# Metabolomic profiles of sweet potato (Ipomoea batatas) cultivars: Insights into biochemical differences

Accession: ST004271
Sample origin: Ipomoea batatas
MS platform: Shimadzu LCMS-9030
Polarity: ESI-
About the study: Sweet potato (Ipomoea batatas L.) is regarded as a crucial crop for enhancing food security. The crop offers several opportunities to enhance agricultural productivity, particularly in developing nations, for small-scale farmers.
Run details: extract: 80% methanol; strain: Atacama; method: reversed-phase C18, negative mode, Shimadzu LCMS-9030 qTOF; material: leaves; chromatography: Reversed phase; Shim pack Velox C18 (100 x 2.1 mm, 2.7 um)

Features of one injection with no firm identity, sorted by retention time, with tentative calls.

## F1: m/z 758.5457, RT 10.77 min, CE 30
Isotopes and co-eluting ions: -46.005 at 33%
strong (>30%): 712.5345 [C40H74NO9-] 532.4728 [C34H62NO3-]
-> Composition C41H76NO11-; not identified further. Class: Sphingolipids.

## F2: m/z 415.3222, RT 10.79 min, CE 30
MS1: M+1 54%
strong (>30%): 415.3194 [precursor]
medium (5-30%): 145.0301 [C9H5O2-] 118.0436
-> Likely formula C27H44O3 ([M-H]-, ion C27H43O3-). Class: Cinnamic acids and derivatives.

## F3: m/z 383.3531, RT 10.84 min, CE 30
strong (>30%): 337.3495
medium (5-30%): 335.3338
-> Composition C24H47O3-; not identified further. A better scan would help confirm this.

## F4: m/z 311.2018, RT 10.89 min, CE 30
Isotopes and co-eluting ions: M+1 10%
strong (>30%): 149.0972 [C10H13O-]
medium (5-30%): 183.0127
-> Likely formula C21H28O2 ([M-H]-, ion C21H27O2-). Class: Benzene and substituted derivatives.
Ranked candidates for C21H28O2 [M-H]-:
- 2-[(3,5-diethyl-2-hydroxyphenyl)methyl]-4,6-diethylphenol, CCc1cc(CC)c(O)c(Cc2cc(CC)cc(CC)c2O)c1: 0.10
- Cc1cc(Cc2cc(C)c(C(C)C)cc2O)c(O)cc1C(C)C: 0.07
- 2-tert-butyl-6-[(3-tert-butyl-2-hydroxyphenyl)methyl]phenol, CC(C)(C)c1cccc(Cc2cccc(C(C)(C)C)c2O)c1O: 0.06
- 4-tert-butyl-2-[(5-tert-butyl-2-hydroxyphenyl)methyl]phenol, CC(C)(C)c1ccc(O)c(Cc2cc(C(C)(C)C)ccc2O)c1: 0.06
- something else: 0.71

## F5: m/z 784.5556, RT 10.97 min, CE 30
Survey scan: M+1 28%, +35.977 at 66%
strong (>30%): 738.5546 [C42H76NO9-]
medium (5-30%): 143.0355 [C6H7O4-] 558.4864 [C36H64NO3-]
-> Tentative composition C43H78NO11-. A better scan would help confirm this.

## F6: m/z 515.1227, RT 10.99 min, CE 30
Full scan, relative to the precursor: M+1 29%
strong (>30%): 191.0552 [C7H11O6-] 173.0446 [C7H9O5-] 353.0886 [C16H17O9-]
-> Likely Cynarin, O=C(C=Cc1ccc(O)c(O)c1)OC1CC(OC(=O)C=Cc2ccc(O)c(O)c2)(C(=O)O)CC(O)C1O or a close isomer (C25H24O12, [M-H]-).
Ranked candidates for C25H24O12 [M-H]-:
- Cynarin, O=C(C=Cc1ccc(O)c(O)c1)OC1CC(OC(=O)C=Cc2ccc(O)c(O)c2)(C(=O)O)CC(O)C1O: 0.14
- Isochlorogenic acid A, O=C(C=Cc1ccc(O)c(O)c1)OC1CC(O)(C(=O)O)CC(OC(=O)C=Cc2ccc(O)c(O)c2)C1O: 0.14
- 3,4-di-O-caffeoylquinic acid, O=C(C=Cc1ccc(O)c(O)c1)OC1CC(O)(C(=O)O)CC(O)C1OC(=O)C=Cc1ccc(O)c(O)c1: 0.12
- O=C(C=Cc1ccc(O)c(O)c1)OC1CC(O)(C(=O)O)CC(O)C1OC(=O)C=Cc1cc(O)cc(O)c1: 0.05
- O=C(C=Cc1ccc(O)c(O)c1)OC1CCC(OC(=O)C=Cc2ccc(O)c(O)c2)(C(=O)O)C(O)C1O: 0.03
- something else: 0.52

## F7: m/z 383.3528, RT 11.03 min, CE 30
strong (>30%): 337.3490 [C23H45O-] 383.3508 [precursor]
medium (5-30%): 336.1229
-> Composition C24H47O3-; not identified further. A better scan would help confirm this.

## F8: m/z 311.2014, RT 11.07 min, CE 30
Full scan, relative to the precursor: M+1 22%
strong (>30%): 149.0973 [C10H13O-]
medium (5-30%): 183.0114 311.2022 [precursor]
-> Likely formula C21H28O2 ([M-H]-, ion C21H27O2-). Class: Benzene and substituted derivatives.
Ranked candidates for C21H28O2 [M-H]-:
- 2-[(3,5-diethyl-2-hydroxyphenyl)methyl]-4,6-diethylphenol, CCc1cc(CC)c(O)c(Cc2cc(CC)cc(CC)c2O)c1: 0.10
- Cc1cc(Cc2cc(C)c(C(C)C)cc2O)c(O)cc1C(C)C: 0.07
- 2-tert-butyl-6-[(3-tert-butyl-2-hydroxyphenyl)methyl]phenol, CC(C)(C)c1cccc(Cc2cccc(C(C)(C)C)c2O)c1O: 0.06
- 4-tert-butyl-2-[(5-tert-butyl-2-hydroxyphenyl)methyl]phenol, CC(C)(C)c1ccc(O)c(Cc2cc(C(C)(C)C)ccc2O)c1: 0.06
- something else: 0.71

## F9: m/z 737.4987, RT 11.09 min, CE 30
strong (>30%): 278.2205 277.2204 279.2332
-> Tentative composition C41H71NO8P-. The selected precursor is its M+1 isotope peak.

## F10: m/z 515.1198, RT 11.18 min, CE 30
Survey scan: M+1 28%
strong (>30%): 179.0355 [C9H7O4-] 173.0449 [C7H9O5-] 191.0582
-> Isochlorogenic acid A, O=C(C=Cc1ccc(O)c(O)c1)OC1CC(O)(C(=O)O)CC(OC(=O)C=Cc2ccc(O)c(O)c2)C1O or a close isomer (C25H24O12, [M-H]-).
Ranked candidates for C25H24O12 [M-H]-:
- 3,4-di-O-caffeoylquinic acid, O=C(C=Cc1ccc(O)c(O)c1)OC1CC(O)(C(=O)O)CC(O)C1OC(=O)C=Cc1ccc(O)c(O)c1: 0.30
- Isochlorogenic acid A, O=C(C=Cc1ccc(O)c(O)c1)OC1CC(O)(C(=O)O)CC(OC(=O)C=Cc2ccc(O)c(O)c2)C1O: 0.05
- something else: 0.65

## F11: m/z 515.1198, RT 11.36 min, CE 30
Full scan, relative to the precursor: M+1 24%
strong (>30%): 191.0554 [C7H11O6-] 173.0437
-> Likely Isochlorogenic acid A, O=C(C=Cc1ccc(O)c(O)c1)OC1CC(O)(C(=O)O)CC(OC(=O)C=Cc2ccc(O)c(O)c2)C1O or a close isomer (C25H24O12, [M-H]-).
Ranked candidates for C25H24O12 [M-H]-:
- Isochlorogenic acid A, O=C(C=Cc1ccc(O)c(O)c1)OC1CC(O)(C(=O)O)CC(OC(=O)C=Cc2ccc(O)c(O)c2)C1O: 0.25
- 3,4-di-O-caffeoylquinic acid, O=C(C=Cc1ccc(O)c(O)c1)OC1CC(O)(C(=O)O)CC(O)C1OC(=O)C=Cc1ccc(O)c(O)c1: 0.21
- Cynarin, O=C(C=Cc1ccc(O)c(O)c1)OC1CC(OC(=O)C=Cc2ccc(O)c(O)c2)(C(=O)O)CC(O)C1O: 0.17
- 1,4-Dicaffeoylquinic acid, O=C(C=Cc1ccc(O)c(O)c1)OC1C(O)CC(OC(=O)C=Cc2ccc(O)c(O)c2)(C(=O)O)CC1O: 0.08
- O=C(C=Cc1ccc(O)c(O)c1)OC1CC(OC(=O)C=Cc2ccc(O)c(O)c2)C(O)C(O)(C(=O)O)C1: 0.06
- something else: 0.23

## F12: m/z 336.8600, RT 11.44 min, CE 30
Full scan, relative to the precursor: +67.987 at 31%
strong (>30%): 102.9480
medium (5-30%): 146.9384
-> Likely inorganic or metal-containing ion.

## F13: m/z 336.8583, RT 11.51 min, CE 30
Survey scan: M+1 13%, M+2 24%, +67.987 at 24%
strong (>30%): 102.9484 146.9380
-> Likely inorganic or metal-containing ion.

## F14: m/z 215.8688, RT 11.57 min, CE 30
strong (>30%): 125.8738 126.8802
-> Likely inorganic or metal-containing ion.

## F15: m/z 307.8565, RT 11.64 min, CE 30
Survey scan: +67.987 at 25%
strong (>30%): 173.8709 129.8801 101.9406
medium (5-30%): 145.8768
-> Likely inorganic or metal-containing ion. A better scan would help confirm this.

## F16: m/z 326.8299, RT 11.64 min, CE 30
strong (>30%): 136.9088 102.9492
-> Likely inorganic or metal-containing ion. A better scan would help confirm this.

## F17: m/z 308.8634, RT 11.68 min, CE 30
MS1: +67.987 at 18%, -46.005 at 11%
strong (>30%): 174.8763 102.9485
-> Likely inorganic or metal-containing ion. A better scan would help confirm this.

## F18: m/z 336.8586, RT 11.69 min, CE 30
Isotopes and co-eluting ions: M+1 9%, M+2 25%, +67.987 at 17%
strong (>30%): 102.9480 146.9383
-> Likely inorganic or metal-containing ion.

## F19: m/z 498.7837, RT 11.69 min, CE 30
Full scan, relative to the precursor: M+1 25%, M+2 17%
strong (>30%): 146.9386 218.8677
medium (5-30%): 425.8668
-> Likely inorganic or metal-containing ion. A better scan would help confirm this.

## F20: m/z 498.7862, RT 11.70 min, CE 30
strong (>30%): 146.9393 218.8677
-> Likely inorganic or metal-containing ion. A better scan would help confirm this.

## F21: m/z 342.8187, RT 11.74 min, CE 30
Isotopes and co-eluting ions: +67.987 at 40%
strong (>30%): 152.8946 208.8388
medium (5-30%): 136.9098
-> Likely inorganic or metal-containing ion. A better scan would help confirm this.

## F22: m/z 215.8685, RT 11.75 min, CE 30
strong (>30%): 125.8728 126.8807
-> Likely inorganic or metal-containing ion.

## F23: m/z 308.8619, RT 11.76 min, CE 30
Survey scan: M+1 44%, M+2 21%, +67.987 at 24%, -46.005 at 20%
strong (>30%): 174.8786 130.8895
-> Likely inorganic or metal-containing ion. A better scan would help confirm this.

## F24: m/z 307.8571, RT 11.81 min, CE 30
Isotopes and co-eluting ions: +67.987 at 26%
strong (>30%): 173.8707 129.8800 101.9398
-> Likely inorganic or metal-containing ion. A better scan would help confirm this.

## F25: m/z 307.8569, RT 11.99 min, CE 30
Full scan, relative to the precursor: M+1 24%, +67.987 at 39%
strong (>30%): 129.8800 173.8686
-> Likely inorganic or metal-containing ion. A better scan would help confirm this.

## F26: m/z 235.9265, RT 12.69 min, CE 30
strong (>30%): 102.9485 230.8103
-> Likely inorganic or metal-containing ion. A better scan would help confirm this.

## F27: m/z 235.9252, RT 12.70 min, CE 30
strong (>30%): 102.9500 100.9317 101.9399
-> Likely inorganic or metal-containing ion.
